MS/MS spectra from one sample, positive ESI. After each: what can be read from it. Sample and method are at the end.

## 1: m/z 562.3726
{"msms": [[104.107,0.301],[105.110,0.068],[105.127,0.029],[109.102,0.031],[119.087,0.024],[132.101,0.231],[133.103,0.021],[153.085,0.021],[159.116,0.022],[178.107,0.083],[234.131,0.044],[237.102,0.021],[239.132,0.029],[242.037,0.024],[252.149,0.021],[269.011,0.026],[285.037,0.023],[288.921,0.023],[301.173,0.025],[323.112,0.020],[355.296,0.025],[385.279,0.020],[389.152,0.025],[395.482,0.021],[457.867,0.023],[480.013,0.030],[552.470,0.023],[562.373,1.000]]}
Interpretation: [M+H]+ of C32H51NO7; a weak lead is LDGCC 22:6, CCC=CCC=CCC=CCC=CCC=CCC=CCCC(=O)OCC(O)COC(OCC[N+](C)(C)C)C(=O)[O-] or something close to it. A better scan would help confirm this. Estimated probability 0.68. Elutes at 6.1 min.
Peak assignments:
562.373 = C32H52NO7+ precursor
355.296 = C25H39O+
323.112 = C16H19O7+
178.107 = C7H16NO4+
159.116 = C12H15+
132.101 = C6H14NO2+
119.087 = C9H11+
109.102 = C8H13+
104.107 = C5H14NO+

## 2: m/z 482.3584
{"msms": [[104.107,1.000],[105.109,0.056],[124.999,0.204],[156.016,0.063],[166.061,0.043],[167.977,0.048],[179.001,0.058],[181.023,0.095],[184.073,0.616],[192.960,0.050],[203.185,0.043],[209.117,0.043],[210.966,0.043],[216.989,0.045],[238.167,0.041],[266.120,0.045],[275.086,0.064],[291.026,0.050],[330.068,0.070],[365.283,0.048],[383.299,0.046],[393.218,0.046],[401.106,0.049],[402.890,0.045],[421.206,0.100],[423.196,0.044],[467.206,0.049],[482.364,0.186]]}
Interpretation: Best ion formula, uncertain: C24H53NO6P+. This ion alone may not settle the call. Estimated probability 0.70. Elutes at 6.4 min.
Peak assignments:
482.364 = C24H53NO6P+ precursor
365.283 = C19H42O4P+ loss of C5H11NO2
209.117 = C12H17O3+
184.073 = C5H15NO4P+
166.061 = C5H13NO3P+
124.999 = C2H6O4P+
104.107 = C5H14NO+

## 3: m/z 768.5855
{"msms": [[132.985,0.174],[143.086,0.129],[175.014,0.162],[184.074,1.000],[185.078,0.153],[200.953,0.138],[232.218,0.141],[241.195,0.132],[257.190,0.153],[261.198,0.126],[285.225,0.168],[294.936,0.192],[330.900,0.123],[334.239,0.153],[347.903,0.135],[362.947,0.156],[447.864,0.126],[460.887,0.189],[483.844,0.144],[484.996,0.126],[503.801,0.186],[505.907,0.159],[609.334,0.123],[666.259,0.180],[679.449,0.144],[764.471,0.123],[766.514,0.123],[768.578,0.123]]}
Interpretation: Best ion formula, uncertain: C44H83NO7P+. Much of the strong signal is not assigned to this ion. Elutes at 8.2 min.

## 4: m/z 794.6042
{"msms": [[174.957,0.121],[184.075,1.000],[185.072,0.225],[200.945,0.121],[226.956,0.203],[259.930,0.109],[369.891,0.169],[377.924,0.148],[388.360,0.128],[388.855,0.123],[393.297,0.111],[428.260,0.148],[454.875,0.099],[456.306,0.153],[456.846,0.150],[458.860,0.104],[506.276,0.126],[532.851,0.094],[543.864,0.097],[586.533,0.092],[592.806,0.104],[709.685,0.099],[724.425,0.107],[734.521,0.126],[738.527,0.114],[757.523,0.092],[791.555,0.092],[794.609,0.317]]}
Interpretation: A weak lead: PC O-38:5, C46H84NO7P, [M+H]+. Estimated probability 0.70. Elutes at 9.8 min.
Peak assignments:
794.609 = C46H85NO7P+ precursor
586.533 = C35H73NO3P+
456.306 = C21H47NO7P+
393.297 = C24H41O4+
388.360 = C26H46NO+

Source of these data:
Organism or sample type: Acropora yongei
MS platform: maXis
Study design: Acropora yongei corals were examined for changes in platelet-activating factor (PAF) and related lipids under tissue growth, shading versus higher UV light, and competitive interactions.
Material: coral tissue extract
Extract: 70% methanol
Method: C18 UPLC, positive ESI, maXis Q-TOF
Data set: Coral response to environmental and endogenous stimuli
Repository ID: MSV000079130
